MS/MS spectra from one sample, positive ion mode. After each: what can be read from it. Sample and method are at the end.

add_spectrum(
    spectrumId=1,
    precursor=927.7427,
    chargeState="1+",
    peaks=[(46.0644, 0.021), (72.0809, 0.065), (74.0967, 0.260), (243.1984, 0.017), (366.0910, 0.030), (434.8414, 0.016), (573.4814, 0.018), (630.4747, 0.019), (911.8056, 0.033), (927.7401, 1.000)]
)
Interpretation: By mass alone: 74.0967 C4H12N+, 72.0809 C4H10N+, 46.0644 C2H8N+. Observed at 64.0 min.

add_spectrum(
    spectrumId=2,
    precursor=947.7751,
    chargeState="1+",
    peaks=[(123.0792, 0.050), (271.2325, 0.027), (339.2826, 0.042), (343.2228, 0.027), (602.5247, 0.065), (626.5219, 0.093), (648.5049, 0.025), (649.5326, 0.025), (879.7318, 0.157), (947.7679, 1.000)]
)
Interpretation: No confident match or formula. Observed at 64.0 min.

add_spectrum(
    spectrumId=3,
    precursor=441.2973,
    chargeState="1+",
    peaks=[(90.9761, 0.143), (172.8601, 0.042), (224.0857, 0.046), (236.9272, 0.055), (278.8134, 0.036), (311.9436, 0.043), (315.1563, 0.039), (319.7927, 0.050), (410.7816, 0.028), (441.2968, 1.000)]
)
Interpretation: The ion is C26H42NaO4+. This ion alone may not settle the call. Observed at 64.1 min.

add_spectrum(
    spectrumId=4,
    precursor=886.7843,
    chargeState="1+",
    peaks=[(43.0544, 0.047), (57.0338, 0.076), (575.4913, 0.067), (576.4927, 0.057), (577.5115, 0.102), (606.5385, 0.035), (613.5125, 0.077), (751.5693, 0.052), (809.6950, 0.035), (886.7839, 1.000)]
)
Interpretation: Ion formula probably C56H104NO6+. Observed at 64.1 min.

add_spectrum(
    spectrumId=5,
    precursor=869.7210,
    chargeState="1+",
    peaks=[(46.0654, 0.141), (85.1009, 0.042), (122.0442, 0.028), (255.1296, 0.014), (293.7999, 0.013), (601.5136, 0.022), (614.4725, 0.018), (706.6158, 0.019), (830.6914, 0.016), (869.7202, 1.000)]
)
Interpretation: By mass alone: 85.1009 C6H13+, 46.0654 C2H8N+. Observed at 64.1 min.

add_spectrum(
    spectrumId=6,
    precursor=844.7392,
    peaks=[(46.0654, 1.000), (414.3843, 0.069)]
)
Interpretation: Ion formula probably C53H98NO6+. Confidence 0.72. Observed at 64.6 min.

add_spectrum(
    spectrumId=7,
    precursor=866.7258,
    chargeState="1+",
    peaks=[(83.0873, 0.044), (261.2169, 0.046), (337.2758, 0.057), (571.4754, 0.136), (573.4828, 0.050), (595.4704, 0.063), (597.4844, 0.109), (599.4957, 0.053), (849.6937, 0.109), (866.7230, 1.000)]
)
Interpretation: The ion is C55H96NO6+. Observed at 64.7 min.

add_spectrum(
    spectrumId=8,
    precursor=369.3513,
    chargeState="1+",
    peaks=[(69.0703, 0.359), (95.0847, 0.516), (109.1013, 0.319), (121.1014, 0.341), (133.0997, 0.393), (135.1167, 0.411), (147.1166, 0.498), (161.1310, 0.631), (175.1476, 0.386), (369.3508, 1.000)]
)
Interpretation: The ion is C27H45+. Class: Steroids and steroid derivatives. Confidence 1.00. Observed at 64.8 min.
Peaks:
- 69.0703 = C5H9+
- 95.0847 = C7H11+
- 109.1013 = C8H13+
- 121.1014 = C9H13+
- 135.1167 = C10H15+
- 147.1166 = C11H15+
- 175.1476 = C13H19+ (C14H26 lost)
- 369.3508 = C27H45+ (precursor)

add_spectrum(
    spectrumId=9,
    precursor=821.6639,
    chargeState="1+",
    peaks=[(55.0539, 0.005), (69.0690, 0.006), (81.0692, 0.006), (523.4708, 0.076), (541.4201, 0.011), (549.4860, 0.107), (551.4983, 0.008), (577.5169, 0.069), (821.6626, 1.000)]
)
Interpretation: By mass alone: 81.0692 C6H9+, 69.0690 C5H9+, 55.0539 C4H7+. Observed at 64.9 min.

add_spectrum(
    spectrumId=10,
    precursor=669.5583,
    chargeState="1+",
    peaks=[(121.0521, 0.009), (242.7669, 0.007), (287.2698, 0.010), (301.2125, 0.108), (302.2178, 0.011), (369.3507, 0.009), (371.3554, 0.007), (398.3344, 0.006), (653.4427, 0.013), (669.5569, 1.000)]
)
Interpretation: Probably CE 18:3, C45H74O2, as [M+Na]+. Confidence 0.78. Observed at 65.0 min.
Peaks:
- 301.2125 = C18H30NaO2+
- 369.3507 = C27H45+
- 669.5569 = C45H74NaO2+ (precursor)

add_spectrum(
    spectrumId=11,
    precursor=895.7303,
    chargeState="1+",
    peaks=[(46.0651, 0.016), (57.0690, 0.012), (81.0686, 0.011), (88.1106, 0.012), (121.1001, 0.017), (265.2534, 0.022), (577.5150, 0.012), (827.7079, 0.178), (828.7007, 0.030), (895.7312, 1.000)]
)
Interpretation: By mass alone: 57.0690 C4H9+, 46.0651 C2H8N+. Observed at 65.2 min.

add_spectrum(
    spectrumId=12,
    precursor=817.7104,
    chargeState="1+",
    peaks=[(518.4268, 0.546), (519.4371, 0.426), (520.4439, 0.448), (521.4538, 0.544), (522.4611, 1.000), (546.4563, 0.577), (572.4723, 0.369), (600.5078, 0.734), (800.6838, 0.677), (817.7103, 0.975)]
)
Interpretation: Neutral losses: NH3 to 800.6838. Observed at 65.3 min.

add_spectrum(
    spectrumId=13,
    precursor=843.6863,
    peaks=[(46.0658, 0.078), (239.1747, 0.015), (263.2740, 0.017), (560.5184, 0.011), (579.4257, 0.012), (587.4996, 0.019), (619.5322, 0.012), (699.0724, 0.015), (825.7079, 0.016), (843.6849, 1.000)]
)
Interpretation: Ion formula probably C51H96KO6+. This ion alone may not settle the call. Observed at 65.5 min.

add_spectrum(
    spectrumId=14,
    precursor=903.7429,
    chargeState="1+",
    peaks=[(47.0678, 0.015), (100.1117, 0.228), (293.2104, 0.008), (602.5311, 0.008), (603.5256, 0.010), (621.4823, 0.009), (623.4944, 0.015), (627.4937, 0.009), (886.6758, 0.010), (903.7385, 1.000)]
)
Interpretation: The ion is C57H100NaO6+. This ion alone may not settle the call. Observed at 65.5 min.

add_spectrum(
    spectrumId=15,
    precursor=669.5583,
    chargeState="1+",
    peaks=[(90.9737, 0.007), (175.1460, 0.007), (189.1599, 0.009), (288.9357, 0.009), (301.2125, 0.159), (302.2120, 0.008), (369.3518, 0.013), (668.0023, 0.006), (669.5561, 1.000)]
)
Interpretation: Tentatively the lipid CE 18:3 (C45H74O2, [M+Na]+). Confidence 0.53. Observed at 65.5 min.
Peaks:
- 301.2125 = C18H30NaO2+
- 369.3518 = C27H45+
- 669.5561 = C45H74NaO2+ (precursor)

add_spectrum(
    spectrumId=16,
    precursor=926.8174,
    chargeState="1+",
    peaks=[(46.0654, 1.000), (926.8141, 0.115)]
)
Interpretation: Ion formula probably C59H108NO6+. Confidence 0.72. Observed at 66.0 min.

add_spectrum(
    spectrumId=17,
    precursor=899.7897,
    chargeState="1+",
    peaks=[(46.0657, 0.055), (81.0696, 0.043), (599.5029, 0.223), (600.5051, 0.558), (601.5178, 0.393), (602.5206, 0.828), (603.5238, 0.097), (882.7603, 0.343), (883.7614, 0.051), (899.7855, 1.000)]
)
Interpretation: Ion formula probably C57H104NO6+. The selected precursor is its M+1 isotope peak. Observed at 66.0 min.

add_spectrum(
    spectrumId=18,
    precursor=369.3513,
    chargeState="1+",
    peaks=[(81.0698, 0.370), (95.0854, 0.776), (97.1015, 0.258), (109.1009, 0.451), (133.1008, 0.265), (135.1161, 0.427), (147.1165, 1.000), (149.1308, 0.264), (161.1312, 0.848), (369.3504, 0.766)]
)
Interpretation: Tentatively 5-beta-cholestan-3-beta,6-beta-diol, CC(C)CCCC(C)C1CCC2C3CC(O)C4CC(O)CCC4(C)C3CCC12C or a related isomer (C27H48O2, [M+H-2H2O]+). Confidence 0.66. Observed at 66.1 min.
Ranked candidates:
- 0.30 Cholesterol, CC(C)CCCC(C)C1CCC2C3CC=C4CC(O)CCC4(C)C3CCC12C as [M+H-H2O]+
- 0.05 5-beta-cholestan-3-beta,6-beta-diol, CC(C)CCCC(C)C1CCC2C3CC(O)C4CC(O)CCC4(C)C3CCC12C as [M+H-2H2O]+
- 0.65 none of these
Peaks:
- 81.0698 = C6H9+
- 95.0854 = C7H11+
- 97.1015 = C7H13+
- 109.1009 = C8H13+
- 133.1008 = C10H13+
- 135.1161 = C10H15+
- 147.1165 = C11H15+
- 161.1312 = C12H17+
- 369.3504 = C27H45+ (precursor)

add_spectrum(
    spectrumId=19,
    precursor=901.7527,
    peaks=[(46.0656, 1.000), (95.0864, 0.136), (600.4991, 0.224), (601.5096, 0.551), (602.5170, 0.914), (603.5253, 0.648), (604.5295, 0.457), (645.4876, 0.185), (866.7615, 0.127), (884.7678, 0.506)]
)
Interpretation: By mass alone: 46.0656 C2H8N+. Observed at 66.1 min.

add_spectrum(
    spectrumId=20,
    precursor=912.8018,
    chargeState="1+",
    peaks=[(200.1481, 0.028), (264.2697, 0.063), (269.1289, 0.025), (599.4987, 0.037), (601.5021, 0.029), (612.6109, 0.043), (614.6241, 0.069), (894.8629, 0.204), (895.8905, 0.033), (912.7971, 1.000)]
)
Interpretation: Ion formula probably C58H106NO6+. Observed at 66.4 min.

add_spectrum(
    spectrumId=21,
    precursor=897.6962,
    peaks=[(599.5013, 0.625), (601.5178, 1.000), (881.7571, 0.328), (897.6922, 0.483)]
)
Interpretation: Ion formula probably C57H94NaO6+. Observed at 66.8 min.

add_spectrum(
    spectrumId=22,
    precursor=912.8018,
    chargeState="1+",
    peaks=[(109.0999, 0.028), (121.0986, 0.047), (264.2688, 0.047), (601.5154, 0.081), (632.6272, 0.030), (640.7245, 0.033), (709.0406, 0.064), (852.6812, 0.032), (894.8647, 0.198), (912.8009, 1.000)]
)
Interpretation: Ion formula probably C58H106NO6+. Observed at 67.0 min.

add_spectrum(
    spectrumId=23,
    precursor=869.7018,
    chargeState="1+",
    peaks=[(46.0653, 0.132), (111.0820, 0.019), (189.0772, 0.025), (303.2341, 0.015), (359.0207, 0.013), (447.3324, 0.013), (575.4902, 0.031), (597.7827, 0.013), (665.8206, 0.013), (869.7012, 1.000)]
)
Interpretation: Ion formula probably C53H98KO6+. This ion alone may not settle the call. Observed at 68.1 min.

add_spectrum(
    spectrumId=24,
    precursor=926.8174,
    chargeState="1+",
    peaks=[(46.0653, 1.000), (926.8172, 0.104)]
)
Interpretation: Ion formula probably C59H108NO6+. Class: Glycerolipids. Confidence 0.81. Observed at 68.3 min.

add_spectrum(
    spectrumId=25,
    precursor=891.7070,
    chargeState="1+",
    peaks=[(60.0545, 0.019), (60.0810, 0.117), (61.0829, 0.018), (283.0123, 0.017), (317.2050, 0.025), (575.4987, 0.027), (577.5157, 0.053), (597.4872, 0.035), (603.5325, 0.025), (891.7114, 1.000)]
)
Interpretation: By mass alone: 60.0810 C3H10N+. Observed at 68.3 min.

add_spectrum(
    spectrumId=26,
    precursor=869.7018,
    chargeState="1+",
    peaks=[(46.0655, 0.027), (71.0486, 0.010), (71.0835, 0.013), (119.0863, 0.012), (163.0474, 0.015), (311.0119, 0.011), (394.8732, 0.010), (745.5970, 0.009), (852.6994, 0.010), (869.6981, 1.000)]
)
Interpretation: Ion formula probably C53H98KO6+. This ion alone may not settle the call. Observed at 68.7 min.

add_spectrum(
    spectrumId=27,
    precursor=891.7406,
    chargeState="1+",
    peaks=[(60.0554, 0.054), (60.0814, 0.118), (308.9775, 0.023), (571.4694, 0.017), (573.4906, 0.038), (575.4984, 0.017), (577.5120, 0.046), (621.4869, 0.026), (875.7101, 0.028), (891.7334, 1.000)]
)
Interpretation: By mass alone: 60.0814 C3H10N+. Observed at 68.7 min.

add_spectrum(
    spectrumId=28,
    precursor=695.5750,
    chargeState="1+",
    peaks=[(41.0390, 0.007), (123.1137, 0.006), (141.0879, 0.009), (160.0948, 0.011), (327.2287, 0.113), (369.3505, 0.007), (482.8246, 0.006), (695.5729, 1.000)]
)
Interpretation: Probably CE 20:4, C47H76O2, as [M+Na]+. Confidence 0.75. Observed at 69.0 min.
Peaks:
- 41.0390 = C3H5+
- 141.0879 = C6H14NaO2+
- 327.2287 = C20H32NaO2+
- 369.3505 = C27H45+
- 695.5729 = C47H76NaO2+ (precursor)

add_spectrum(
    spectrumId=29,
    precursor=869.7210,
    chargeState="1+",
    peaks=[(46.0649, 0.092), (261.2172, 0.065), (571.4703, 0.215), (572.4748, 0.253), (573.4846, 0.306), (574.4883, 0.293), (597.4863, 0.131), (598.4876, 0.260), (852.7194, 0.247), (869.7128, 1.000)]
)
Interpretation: By mass alone: 46.0649 C2H8N+. Observed at 69.3 min.

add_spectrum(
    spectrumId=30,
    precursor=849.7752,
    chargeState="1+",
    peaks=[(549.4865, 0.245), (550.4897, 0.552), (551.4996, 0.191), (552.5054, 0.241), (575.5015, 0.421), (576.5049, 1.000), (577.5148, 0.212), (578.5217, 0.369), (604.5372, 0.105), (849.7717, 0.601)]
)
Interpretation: The ion is C53H102NO6+. The selected precursor is its M+1 isotope peak. Observed at 69.6 min.

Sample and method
Species: Homo sapiens
Acquired on: 6545 Q-TOF LC/MS
Study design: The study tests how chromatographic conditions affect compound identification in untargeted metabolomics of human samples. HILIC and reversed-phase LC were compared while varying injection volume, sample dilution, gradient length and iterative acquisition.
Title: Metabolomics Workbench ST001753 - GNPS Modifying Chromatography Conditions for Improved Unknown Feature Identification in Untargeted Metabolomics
Tags: GNPS
Repository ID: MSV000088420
